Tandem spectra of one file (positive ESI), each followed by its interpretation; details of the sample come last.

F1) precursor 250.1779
1) 250.178;999 [C13H25NNaO2+ precursor]
2) 59.050;226 [C3H7O+]
3) 123.081;182 [C8H11O+]
4) 121.101;74 [C9H13+]
5) 57.070;74 [C4H9+]
6) 111.044;73 [C6H7O2+]
7) 107.086;70 [C8H11+]
8) 85.029;59 [C4H5O2+]
9) 95.086;57 [C7H11+]
10) 80.948;53
Best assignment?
[M+Na]+ of C13H25NO2; a weak lead is 13-aminotridec-8-enoic acid, NCCCCC=CCCCCCCC(=O)O or something close to it. Class: Fatty Acyls. This ion alone may not settle the call. Retention time: 246 s.

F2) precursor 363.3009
1) 90.977;999
2) 123.117;426 [C9H15+]
3) 99.044;383 [C5H7O2+]
4) 158.964;318
5) 83.086;270 [C6H11+]
6) 97.065;260 [C6H9O+]
7) 363.302;244 [C22H39N2O2+ precursor]
8) 123.081;225 [C8H11O+]
9) 72.081;220 [C4H10N+]
10) 111.081;186 [C7H11O+]
Annotation?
Ion C22H39N2O2+, likely [M+H]+ of C22H38N2O2; structure open. A better scan would help confirm this. Retention time: 248 s.

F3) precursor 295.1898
1) 90.977;999
2) 123.081;698 [C8H11O+]
3) 158.964;503
4) 80.948;259
5) 97.065;232 [C6H9O+]
6) 95.086;232 [C7H11+]
7) 277.216;232
8) 125.097;223 [C8H13O+]
9) 295.189;220 [C17H27O4+ precursor]
10) 107.086;210 [C8H11+]
Which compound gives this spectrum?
Tentative composition C17H27O4+. A better scan would help confirm this. Retention time: 248 s.

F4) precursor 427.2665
1) 427.267;999 [C21H40NaO7+ precursor]
2) 123.081;201 [C8H11O+]
3) 123.042;177 [C5H8NaO2+]
4) 97.065;147 [C6H9O+]
5) 99.044;132 [C5H7O2+]
6) 183.063;127 [C7H12NaO4+]
7) 165.091;92 [C10H13O2+]
8) 197.079;92 [C8H14NaO4+]
9) 181.084;87 [C8H14NaO3+]
10) 121.102;87 [C9H13+]
Identity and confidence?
Ion C21H40NaO7+, likely [M+Na]+ of C21H40O7; structure open. This ion alone may not settle the call. Retention time: 249 s.

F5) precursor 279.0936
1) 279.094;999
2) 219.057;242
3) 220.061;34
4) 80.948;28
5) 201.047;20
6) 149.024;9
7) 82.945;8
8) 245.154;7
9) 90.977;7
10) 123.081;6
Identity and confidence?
Tentative composition C18H16OP+. Retention time: 249 s.

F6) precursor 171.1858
1) 100.112;999 [C6H14N+ loss of C4H9N]
2) 142.147;624
3) 113.108;165 [C6H13N2+ loss of C4H10]
4) 171.186;130 [C10H23N2+ precursor]
5) 72.081;93 [C4H10N+ loss of C6H13N]
6) 143.150;63
7) 101.116;62
8) 89.071;62
9) 86.097;59 [C5H12N+ loss of C5H11N]
10) 128.144;51 [C8H18N+ loss of C2H5N]
Best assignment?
Ion C10H23N2+, likely [M+H]+ of C10H22N2; structure open. Retention time: 252 s.
Candidates for C10H22N2 [M+H]+, with the chance of each: 0.17 N,N,N',N'-tetraethylethene-1,2-diamine, CCN(C=CN(CC)CC)CC | 0.83 none of these

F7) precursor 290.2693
1) 290.269;999 [C16H36NO3+ precursor]
2) 242.248;322 [C15H32NO+ loss of CH4O2]
3) 122.081;79 [C4H12NO3+]
4) 121.102;77 [C9H13+]
5) 74.060;71 [C3H8NO+]
6) 88.076;57 [C4H10NO+]
7) 243.252;57
8) 118.087;43 [C5H12NO2+]
9) 139.112;39 [C9H15O+]
10) 57.070;38 [C4H9+]
Identity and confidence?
Tentative composition C16H36NO3+. Retention time: 255 s.
Candidates for C16H32O3 [M+NH4]+, with the chance of each: 0.16 16-hydroxypalmitic acid, O=C(O)CCCCCCCCCCCCCCCO | 0.04 hydroxyhexadecanoate, CCCCCCCCCCCCCCC(O)C(=O)O | 0.80 none of these

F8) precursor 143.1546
1) 114.115;999
2) 100.112;823 [C6H14N+ loss of C2H5N]
3) 72.081;390 [C4H10N+ loss of C4H9N]
4) 84.960;350
5) 121.966;281
6) 143.155;190 [C8H19N2+ precursor]
7) 98.097;102 [C6H12N+ loss of C2H7N]
8) 79.018;94
9) 120.024;91
10) 102.970;80
What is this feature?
Ion C8H19N2+, likely [M+H]+ of C8H18N2; structure open. Retention time: 255 s.

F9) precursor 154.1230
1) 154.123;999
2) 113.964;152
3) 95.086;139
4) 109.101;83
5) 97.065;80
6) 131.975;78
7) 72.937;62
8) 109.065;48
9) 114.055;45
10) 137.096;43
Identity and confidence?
Tentative composition C9H16NO+. Retention time: 258 s.

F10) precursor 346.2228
1) 113.060;999 [C6H9O2+]
2) 97.065;400 [C6H9O+]
3) 123.081;285 [C8H11O+]
4) 99.044;242 [C5H7O2+]
5) 101.060;200 [C5H9O2+]
6) 85.029;187 [C4H5O2+]
7) 111.081;162 [C7H11O+]
8) 95.086;147 [C7H11+]
9) 69.070;122 [C5H9+]
10) 91.890;118
What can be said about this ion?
Ion C17H32NO6+, likely [M+NH4]+ of C17H28O6; structure open. Retention time: 259 s.

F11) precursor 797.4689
1) 141.019;999 [C6H5O4+]
2) 423.363;445 [C30H47O+]
3) 95.086;428 [C7H11+]
4) 109.101;412 [C8H13+]
5) 203.180;375 [C15H23+]
6) 85.029;317 [C4H5O2+]
7) 441.373;277 [C30H49O2+]
8) 135.117;258 [C10H15+]
9) 189.164;236 [C14H21+]
10) 149.133;233 [C11H17+]
What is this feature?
[M+H]+ of C42H68O14; a weak lead is Soyasaponin III, CC1(C)CC(O)C2(C)CCC3(C)C(=CCC4C5(C)CCC(OC6OC(C(=O)O)C(O)C(O)C6OC6OC(CO)C(O)C(O)C6O)C(C)(CO)C5CCC43C)C2C1 or something close to it. Retention time: 260 s.
Candidates for C42H68O14 [M+H]+, with the chance of each: 0.29 Soyasaponin III, CC1(C)CC(O)C2(C)CCC3(C)C(=CCC4C5(C)CCC(OC6OC(C(=O)O)C(O)C(O)C6OC6OC(CO)C(O)C(O)C6O)C(C)(CO)C5CCC43C)C2C1 | 0.71 none of these

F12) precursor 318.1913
1) 97.065;999 [C6H9O+]
2) 113.060;539 [C6H9O2+]
3) 69.070;341 [C5H9+]
4) 101.060;338 [C5H9O2+]
5) 123.081;316 [C8H11O+]
6) 99.044;314 [C5H7O2+]
7) 111.081;285 [C7H11O+]
8) 95.049;255 [C6H7O+]
9) 121.102;250 [C9H13+]
10) 59.050;230 [C3H7O+]
What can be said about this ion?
Ion C15H28NO6+, likely [M+NH4]+ of C15H24O6; structure open. Retention time: 261 s.

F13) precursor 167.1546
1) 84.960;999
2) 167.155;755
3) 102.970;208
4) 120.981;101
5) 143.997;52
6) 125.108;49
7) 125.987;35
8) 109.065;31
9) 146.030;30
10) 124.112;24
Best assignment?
Tentative composition C10H19N2+. The call may need more than this one scan. Much of the strong signal is not assigned to this ion. Retention time: 262 s.

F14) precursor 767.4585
1) 141.019;999 [C6H5O4+]
2) 423.363;492 [C30H47O+]
3) 203.180;472 [C15H23+]
4) 95.086;452 [C7H11+]
5) 109.101;399 [C8H13+]
6) 441.373;388 [C30H49O2+]
7) 217.196;304 [C16H25+]
8) 189.164;279 [C14H21+]
9) 133.102;254 [C10H13+]
10) 163.148;250 [C12H19+]
Annotation?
Likely Soyasaponin IV, CC1(C)CC(O)C2(C)CCC3(C)C(=CCC4C5(C)CCC(OC6OC(C(=O)O)C(O)C(O)C6OC6OCC(O)C(O)C6O)C(C)(CO)C5CCC43C)C2C1 or a close isomer (C41H66O13, [M+H]+). Class: Prenol lipids. Retention time: 264 s.
Candidates for C41H66O13 [M+H]+, with the chance of each: 0.17 Soyasaponin IV, CC1(C)CC(O)C2(C)CCC3(C)C(=CCC4C5(C)CCC(OC6OC(C(=O)O)C(O)C(O)C6OC6OCC(O)C(O)C6O)C(C)(CO)C5CCC43C)C2C1 | 0.83 none of these

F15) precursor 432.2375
1) 105.070;999 [C8H9+]
2) 99.044;389 [C5H7O2+]
3) 121.065;335 [C8H9O+]
4) 97.065;333 [C6H9O+]
5) 123.081;163 [C8H11O+]
6) 113.060;146 [C6H9O2+]
7) 121.101;127 [C9H13+]
8) 115.076;124 [C6H11O2+]
9) 69.034;113 [C4H5O+]
10) 95.086;101 [C7H11+]
What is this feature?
Ion C24H34NO6+, likely [M+NH4]+ of C24H30O6; structure open. A better scan would help confirm this. Retention time: 265 s.

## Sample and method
Organism or sample type: Mus musculus
MS platform: Q Exactive
Preparation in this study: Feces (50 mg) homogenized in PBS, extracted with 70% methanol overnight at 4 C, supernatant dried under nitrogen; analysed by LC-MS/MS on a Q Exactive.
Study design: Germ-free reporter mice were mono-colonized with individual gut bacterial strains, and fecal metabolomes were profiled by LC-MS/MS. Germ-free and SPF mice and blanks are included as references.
Material: feces
Treatment: mono-colonized with Bacteroides salanitronis
Study: Mono-Colonized GF Reporter Mice
Repository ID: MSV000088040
